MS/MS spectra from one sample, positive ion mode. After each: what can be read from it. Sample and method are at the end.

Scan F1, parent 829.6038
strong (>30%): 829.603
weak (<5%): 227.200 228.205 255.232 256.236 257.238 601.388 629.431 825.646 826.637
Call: Tentative composition C44H86NaO12+. This ion alone may not settle the call. RT 7.7 min.

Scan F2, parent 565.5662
strong (>30%): 281.294 [C18H37N2+] 282.277 [C18H36NO+] 310.310 [C20H40NO+] 565.566 [C36H73N2O2+ (precursor)]
medium (5-30%): 277.140 283.282 299.306 [C18H39N2O+] 309.323 311.318 312.296 327.337 [C20H43N2O+] 563.433
weak (<5%): 310.244 562.419 563.378
Call: Tentatively N-[2-(hexadecanoylamino)ethyl]octadecanamide, CCCCCCCCCCCCCCCCCC(=O)NCCNC(=O)CCCCCCCCCCCCCCC or a related isomer (C36H72N2O2, [M+H]+). RT 7.6 min.
Chance of each structure for C36H72N2O2 [M+H]+: 63% N-[2-(hexadecanoylamino)ethyl]octadecanamide, CCCCCCCCCCCCCCCCCC(=O)NCCNC(=O)CCCCCCCCCCCCCCC | 37% not listed

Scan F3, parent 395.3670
strong (>30%): 395.367 [C29H47+ (precursor)]
medium (5-30%): 79.057 81.070 [C6H9+] 91.054 [C7H7+] 95.085 [C7H11+] 105.070 [C8H9+] 107.086 [C8H11+] 109.102 [C8H13+] 117.069 [C9H9+] 121.101 [C9H13+] 131.084 133.100 145.102 [C11H13+] 147.116 [C11H15+] 159.118 173.132 [C13H17+] 199.147 [C15H19+ (C14H28 lost)] 255.205
Call: Tentative composition C29H47+. Likely class: Steroids and steroid derivatives. RT 7.4 min.
Chance of each structure: 19% Ikshusterol, CCC(CCC(C)C1CCC2C3C(O)C=C4CC(O)CCC4(C)C3CCC12C)C(C)C as [M+H-2H2O]+ | 4% Stigmast-4-ene-3,6-diol, CCC(CCC(C)C1CCC2C3CC(O)C4=CC(O)CCC4(C)C3CCC12C)C(C)C as [M+H-2H2O]+ | 4% CCC(CCC(C)C1CCC2C3C=CC4=CC=CCC4(C)C3CCC12C)C(C)C as [M+H]+ | 73% not listed

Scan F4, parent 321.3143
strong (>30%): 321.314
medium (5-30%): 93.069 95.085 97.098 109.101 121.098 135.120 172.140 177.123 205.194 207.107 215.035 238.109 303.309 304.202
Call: Tentative composition C22H41O+. This ion alone may not settle the call. Much of the strong signal is not assigned to this ion. RT 7.4 min.

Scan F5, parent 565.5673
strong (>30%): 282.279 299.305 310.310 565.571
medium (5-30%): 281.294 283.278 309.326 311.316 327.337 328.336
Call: Ranked ion formulas (unconfirmed): C36H73N2O2+ 0.38. RT 7.7 min.

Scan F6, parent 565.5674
strong (>30%): 281.294 [C18H37N2+] 282.279 [C18H36NO+] 299.303 309.327 [C20H41N2+] 310.310 [C20H40NO+] 327.336 [C20H43N2O+] 565.566 [C36H73N2O2+ (precursor)]
medium (5-30%): 283.285 300.303 311.314 328.340 547.562
weak (<5%): 475.295 563.371
Call: Tentatively N-[2-(hexadecanoylamino)ethyl]octadecanamide, CCCCCCCCCCCCCCCCCC(=O)NCCNC(=O)CCCCCCCCCCCCCCC or a related isomer (C36H72N2O2, [M+H]+). RT 7.7 min.
Chance of each structure for C36H72N2O2 [M+H]+: 63% N-[2-(hexadecanoylamino)ethyl]octadecanamide, CCCCCCCCCCCCCCCCCC(=O)NCCNC(=O)CCCCCCCCCCCCCCC | 37% not listed

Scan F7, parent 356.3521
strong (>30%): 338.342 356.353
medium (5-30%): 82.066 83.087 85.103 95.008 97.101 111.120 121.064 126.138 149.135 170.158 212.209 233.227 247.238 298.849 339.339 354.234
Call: Composition C22H46NO2+; not identified further. RT 7.4 min.

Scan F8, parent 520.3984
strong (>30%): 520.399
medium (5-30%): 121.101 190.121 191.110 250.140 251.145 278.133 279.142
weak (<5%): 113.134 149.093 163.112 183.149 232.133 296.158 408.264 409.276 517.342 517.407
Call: No annotation. RT 7.5 min.

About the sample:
Organism: Homo sapiens
Instrument: maXis
Study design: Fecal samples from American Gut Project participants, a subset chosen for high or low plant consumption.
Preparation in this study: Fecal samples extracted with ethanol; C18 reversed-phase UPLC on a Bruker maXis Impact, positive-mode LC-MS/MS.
Material: feces
Extract: ethanol
Method: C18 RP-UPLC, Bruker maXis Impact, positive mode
Dataset: AGP high/low plant consumption subset
